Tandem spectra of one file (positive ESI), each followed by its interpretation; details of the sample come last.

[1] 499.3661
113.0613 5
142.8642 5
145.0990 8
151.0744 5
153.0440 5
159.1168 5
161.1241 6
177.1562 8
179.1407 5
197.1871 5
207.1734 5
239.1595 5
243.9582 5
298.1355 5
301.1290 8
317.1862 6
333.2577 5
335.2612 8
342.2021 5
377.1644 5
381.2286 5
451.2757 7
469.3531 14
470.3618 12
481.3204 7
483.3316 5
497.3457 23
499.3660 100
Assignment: Losses from the precursor: CH2O to 469.3531. By mass alone: 159.1168 C12H15+. RT = 9.9 min

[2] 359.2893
95.0844 33 C7H11+
105.0693 25 C8H9+
107.0843 50 C8H11+
109.0998 33 C8H13+
119.0849 18 C9H11+
121.0989 52
123.1144 16
133.0986 40
135.1147 83
145.0980 20 C6H13N2O2+
147.1136 36 C6H15N2O2+
149.1295 100
159.1145 22
161.1306 27
163.1109 16 C11H15O+
163.1456 63
167.1031 18 C5H15N2O4+
175.1446 20 C8H19N2O2+
177.1246 21
177.1603 25 C8H21N2O2+
181.1192 20 C6H17N2O4+
189.1606 21 C9H21N2O2+
195.1339 35 C7H19N2O4+
203.1745 15 C10H23N2O2+
217.1896 14 C11H25N2O2+
249.1819 27 C11H25N2O4+
263.1970 17 C12H27N2O4+ (loss of C7H12)
359.2873 49 C19H39N2O4+ (precursor)
Assignment: Tentative composition C19H39N2O4+. Another ion of the same compound would help confirm this. Confidence 0.68. RT = 9.8 min

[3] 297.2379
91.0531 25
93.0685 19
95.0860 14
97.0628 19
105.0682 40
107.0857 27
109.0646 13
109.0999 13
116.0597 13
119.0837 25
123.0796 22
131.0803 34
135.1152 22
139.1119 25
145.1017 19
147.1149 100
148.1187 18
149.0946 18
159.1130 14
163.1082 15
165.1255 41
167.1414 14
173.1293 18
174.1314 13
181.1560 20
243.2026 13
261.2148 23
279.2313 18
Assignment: Losses from the precursor: 2 H2O to 261.2148. By mass alone: 107.0857 C8H11+, 95.0860 C7H11+. RT = 10.2 min

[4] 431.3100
119.0831 22
123.1161 18 C9H15+
133.0994 44
135.1140 20
145.0983 30
147.1132 58 C6H15N2O2+
159.1131 18 C7H15N2O2+
161.1298 64
171.1166 22 C13H15+
173.1300 40
187.1441 48 C9H19N2O2+
199.1455 26
253.1899 27 C14H25N2O2+
255.2062 58 C14H27N2O2+
269.1834 19 C14H25N2O3+
271.2000 30 C14H27N2O3+
273.2166 88 C14H29N2O3+
281.2195 53 C16H29N2O2+
289.2103 49 C14H29N2O4+
297.2171 21 C16H29N2O3+
299.2328 100 C16H31N2O3+
300.2339 22
317.2436 23 C16H33N2O4+
395.2881 47 C22H39N2O4+ (loss of 2 H2O)
413.2989 53 C22H41N2O5+ (loss of H2O)
414.3040 25
415.3110 21
431.3089 35 C22H43N2O6+ (precursor)
Assignment: Tentative composition C22H43N2O6+. The call may need more than this one scan. Confidence 0.53. RT = 9.9 min.
Candidates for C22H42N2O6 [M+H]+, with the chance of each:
N-3-hydroxy-13-methyl-hexadecanoyl glycyl-serine, CC(C)CCCCCCCCCCCC(O)CC(=O)NCC(=O)NC(CO)C(=O)O: 0.28
something else: 0.72

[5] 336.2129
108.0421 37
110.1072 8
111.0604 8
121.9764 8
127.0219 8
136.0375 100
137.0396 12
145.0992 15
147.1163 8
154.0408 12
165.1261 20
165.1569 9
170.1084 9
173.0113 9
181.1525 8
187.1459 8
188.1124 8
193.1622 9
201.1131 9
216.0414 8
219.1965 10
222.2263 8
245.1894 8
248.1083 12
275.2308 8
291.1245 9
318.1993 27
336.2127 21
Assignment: No confident match or formula. RT = 10.1 min

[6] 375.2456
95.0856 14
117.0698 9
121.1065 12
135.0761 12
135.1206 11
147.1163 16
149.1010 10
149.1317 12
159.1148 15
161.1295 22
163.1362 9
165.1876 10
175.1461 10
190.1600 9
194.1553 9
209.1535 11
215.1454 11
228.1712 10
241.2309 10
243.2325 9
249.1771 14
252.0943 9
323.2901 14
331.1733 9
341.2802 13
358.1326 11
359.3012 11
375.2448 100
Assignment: Tentative composition C22H35N2OS+. Some main peaks are unassigned, so the spectrum may be mixed. RT = 10.0 min

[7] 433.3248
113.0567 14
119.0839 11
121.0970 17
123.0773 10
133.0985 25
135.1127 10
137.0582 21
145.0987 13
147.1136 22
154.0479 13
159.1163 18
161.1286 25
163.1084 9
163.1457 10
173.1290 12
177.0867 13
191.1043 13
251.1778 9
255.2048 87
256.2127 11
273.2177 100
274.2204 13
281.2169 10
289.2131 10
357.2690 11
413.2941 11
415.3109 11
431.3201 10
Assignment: By mass alone: 159.1163 C12H15+. RT = 9.9 min

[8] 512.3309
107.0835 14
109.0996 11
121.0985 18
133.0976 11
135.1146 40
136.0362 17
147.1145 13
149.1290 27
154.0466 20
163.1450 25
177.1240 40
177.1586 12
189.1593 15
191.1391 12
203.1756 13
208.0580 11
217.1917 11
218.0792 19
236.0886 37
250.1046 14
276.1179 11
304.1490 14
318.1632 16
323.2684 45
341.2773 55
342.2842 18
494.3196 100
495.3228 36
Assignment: Losses from the precursor: H2O to 494.3196. RT = 10.2 min

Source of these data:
Organisms in the study include: Homo sapiens, Rattus norvegicus
Mass spectrometer: maXis
Preparation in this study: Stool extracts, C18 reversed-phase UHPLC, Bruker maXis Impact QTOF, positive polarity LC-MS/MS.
Material: stool
Method: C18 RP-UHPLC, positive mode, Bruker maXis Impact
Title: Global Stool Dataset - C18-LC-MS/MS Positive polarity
